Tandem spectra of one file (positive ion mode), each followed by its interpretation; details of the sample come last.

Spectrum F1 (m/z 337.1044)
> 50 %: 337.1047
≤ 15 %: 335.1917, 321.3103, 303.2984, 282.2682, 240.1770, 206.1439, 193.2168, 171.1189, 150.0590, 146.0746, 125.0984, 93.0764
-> Best ion formula, uncertain: C18H18NaO5+. This ion alone may not settle the call. It comes off at 510 s.

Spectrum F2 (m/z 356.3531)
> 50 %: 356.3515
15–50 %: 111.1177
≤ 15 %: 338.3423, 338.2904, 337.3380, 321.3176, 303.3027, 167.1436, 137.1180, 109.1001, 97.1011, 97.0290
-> [M+H]+ of C22H45NO2; a weak lead is 22-aminodocosanoic acid, NCCCCCCCCCCCCCCCCCCCCCC(=O)O or something close to it. (p = 0.52). It comes off at 506 s.
Assigned peaks: 97.1011 = C7H13+ | 109.1001 = C8H13+ | 111.1177 = C8H15+ | 167.1436 = C11H19O+ | 303.3027 = C22H39+ (loss of 2 H2O + NH3) | 321.3176 = C22H41O+ (loss of H2O + NH3) | 338.3423 = C22H44NO+ (loss of H2O) | 356.3515 = C22H46NO2+ (precursor)
Chance of each structure for C22H45NO2 [M+H]+: 22-aminodocosanoic acid, NCCCCCCCCCCCCCCCCCCCCCC(=O)O 0.52 | none of these 0.48

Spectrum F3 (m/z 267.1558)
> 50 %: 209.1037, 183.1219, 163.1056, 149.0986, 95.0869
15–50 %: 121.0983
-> Best ion formula, uncertain: C15H23O4+. This scan alone may not settle the call. It comes off at 509 s.

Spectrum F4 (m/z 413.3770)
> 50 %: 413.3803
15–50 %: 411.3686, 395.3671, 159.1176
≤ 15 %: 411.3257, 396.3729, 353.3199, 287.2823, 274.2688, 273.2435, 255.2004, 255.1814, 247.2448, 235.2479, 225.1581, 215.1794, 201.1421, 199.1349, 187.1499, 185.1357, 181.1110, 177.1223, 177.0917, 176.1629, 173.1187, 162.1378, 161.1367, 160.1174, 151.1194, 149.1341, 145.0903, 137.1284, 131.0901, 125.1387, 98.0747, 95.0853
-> Best ion formula, uncertain: C29H49O+. It comes off at 507 s.

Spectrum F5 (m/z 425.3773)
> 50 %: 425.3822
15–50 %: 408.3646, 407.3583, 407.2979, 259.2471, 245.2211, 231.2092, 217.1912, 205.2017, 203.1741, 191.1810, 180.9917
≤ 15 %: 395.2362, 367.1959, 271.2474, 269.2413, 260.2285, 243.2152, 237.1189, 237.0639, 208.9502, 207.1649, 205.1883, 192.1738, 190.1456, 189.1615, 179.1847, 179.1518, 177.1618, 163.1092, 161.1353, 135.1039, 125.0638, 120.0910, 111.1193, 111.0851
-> Best ion formula, uncertain: C30H49O+. Much of the strong signal is not assigned to this ion. It comes off at 492 s.

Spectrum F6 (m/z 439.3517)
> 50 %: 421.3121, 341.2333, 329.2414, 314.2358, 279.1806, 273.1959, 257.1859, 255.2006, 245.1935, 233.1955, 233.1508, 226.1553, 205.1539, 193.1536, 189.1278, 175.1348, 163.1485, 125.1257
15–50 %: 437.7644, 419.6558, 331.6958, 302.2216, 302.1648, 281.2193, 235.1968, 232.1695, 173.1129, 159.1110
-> Best ion formula, uncertain: C30H47O2+. This scan alone may not settle the call. It comes off at 497 s.

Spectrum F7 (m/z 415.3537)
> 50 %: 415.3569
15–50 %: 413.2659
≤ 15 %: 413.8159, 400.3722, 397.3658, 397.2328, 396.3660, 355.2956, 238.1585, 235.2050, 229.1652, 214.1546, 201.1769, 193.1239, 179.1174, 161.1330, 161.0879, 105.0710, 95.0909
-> Best ion formula, uncertain: C28H47O2+. This scan alone may not settle the call. It comes off at 503 s.

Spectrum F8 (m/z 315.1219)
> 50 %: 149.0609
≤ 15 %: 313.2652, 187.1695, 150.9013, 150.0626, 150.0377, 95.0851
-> Best ion formula, uncertain: C18H19O5+. (p = 0.61). It comes off at 521 s.
Assigned peaks: 95.0851 = C7H11+ | 149.0609 = C9H9O2+
Chance of each structure for C18H18O5 [M+H]+: Diethylene glycol dibenzoate, O=C(OCCOCCOC(=O)c1ccccc1)c1ccccc1 0.20 | none of these 0.80

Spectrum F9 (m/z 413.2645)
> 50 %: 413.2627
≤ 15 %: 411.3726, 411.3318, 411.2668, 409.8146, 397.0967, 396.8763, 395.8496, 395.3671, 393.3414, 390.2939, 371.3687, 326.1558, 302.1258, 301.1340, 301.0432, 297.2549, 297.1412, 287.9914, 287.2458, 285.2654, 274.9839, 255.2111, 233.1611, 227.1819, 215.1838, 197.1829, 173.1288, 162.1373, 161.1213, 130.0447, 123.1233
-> Best ion formula, uncertain: C24H38NaO4+. This scan alone may not settle the call. It comes off at 505 s.

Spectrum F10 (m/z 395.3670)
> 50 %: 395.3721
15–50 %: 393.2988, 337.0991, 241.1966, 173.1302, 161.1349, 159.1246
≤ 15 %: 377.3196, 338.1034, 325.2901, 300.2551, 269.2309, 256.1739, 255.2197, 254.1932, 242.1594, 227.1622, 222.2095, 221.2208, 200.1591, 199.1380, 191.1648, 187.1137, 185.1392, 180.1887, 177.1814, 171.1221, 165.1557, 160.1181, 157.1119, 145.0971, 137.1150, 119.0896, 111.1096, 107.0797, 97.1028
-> Best ion formula, uncertain: C29H47+. This scan alone may not settle the call. Much of the strong signal is not assigned to this ion. It comes off at 505 s.

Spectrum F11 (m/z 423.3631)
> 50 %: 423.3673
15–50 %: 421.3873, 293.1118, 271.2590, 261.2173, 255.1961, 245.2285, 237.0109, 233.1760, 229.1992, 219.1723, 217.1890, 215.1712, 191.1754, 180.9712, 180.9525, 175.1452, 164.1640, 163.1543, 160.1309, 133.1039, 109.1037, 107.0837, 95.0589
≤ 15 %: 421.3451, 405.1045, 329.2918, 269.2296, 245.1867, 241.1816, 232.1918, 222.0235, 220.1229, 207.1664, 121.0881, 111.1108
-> Best ion formula, uncertain: C30H47O+. This scan alone may not settle the call. Much of the strong signal is not assigned to this ion. It comes off at 501 s.

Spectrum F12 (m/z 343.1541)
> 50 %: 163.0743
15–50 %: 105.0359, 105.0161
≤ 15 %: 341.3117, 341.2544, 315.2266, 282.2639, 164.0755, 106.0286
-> [M+H]+ of C20H22O5; a weak lead is Di(propylene glycol) dibenzoate, CC(COCC(C)OC(=O)c1ccccc1)OC(=O)c1ccccc1 or something close to it. This scan alone may not settle the call. (p = 0.67). It comes off at 513 s.
Assigned peaks: 163.0743 = C10H11O2+
Chance of each structure for C20H22O5 [M+H]+: Di(propylene glycol) dibenzoate, CC(COCC(C)OC(=O)c1ccccc1)OC(=O)c1ccccc1 0.20 | 2-(2-benzoyloxypropoxy)propyl benzoate, CC(COC(=O)c1ccccc1)OCC(C)OC(=O)c1ccccc1 0.06 | 3-(3-benzoyloxypropoxy)propyl benzoate, O=C(OCCCOCCCOC(=O)c1ccccc1)c1ccccc1 0.05 | 2-(1-benzoyloxypropan-2-yloxy)propyl benzoate, CC(COC(=O)c1ccccc1)OC(C)COC(=O)c1ccccc1 0.03 | none of these 0.66

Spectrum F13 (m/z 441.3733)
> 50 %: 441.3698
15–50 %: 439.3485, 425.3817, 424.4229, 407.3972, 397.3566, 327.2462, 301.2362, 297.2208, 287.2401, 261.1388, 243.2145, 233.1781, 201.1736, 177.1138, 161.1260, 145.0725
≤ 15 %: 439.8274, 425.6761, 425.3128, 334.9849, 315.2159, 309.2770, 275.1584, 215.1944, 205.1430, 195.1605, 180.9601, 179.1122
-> Best ion formula, uncertain: C30H49O2+. This scan alone may not settle the call. Much of the strong signal is not assigned to this ion. It comes off at 489 s.

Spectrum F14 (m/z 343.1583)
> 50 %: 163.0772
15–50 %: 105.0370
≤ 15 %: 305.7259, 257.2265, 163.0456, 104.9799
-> Ranked ion formulas (unconfirmed): C18H23N4OS+ 0.30. It comes off at 511 s.

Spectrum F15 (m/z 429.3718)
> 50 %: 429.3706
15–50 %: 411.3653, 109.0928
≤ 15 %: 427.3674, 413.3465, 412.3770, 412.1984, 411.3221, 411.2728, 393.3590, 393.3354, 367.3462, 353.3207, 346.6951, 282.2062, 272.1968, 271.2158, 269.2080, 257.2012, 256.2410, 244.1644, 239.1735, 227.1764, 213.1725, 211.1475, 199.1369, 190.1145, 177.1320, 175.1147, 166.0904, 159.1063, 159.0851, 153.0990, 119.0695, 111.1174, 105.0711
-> Best ion formula, uncertain: C29H49O2+. It comes off at 514 s.

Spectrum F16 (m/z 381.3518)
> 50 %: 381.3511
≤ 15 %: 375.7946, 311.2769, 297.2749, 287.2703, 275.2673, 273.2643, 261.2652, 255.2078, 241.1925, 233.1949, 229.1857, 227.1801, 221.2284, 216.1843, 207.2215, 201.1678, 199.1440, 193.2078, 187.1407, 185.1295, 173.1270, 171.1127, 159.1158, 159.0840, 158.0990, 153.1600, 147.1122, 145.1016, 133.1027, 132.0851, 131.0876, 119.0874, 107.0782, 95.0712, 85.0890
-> Best ion formula, uncertain: C28H45+. It comes off at 492 s.

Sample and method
Species: Homo sapiens
Instrument: maXis
This injection: extract: 80% methanol; clinical group: deceased; material: skin swab; treatment: decomposition of donor body outdoors; method: reverse phase C18, positive ESI, maXis II
Project: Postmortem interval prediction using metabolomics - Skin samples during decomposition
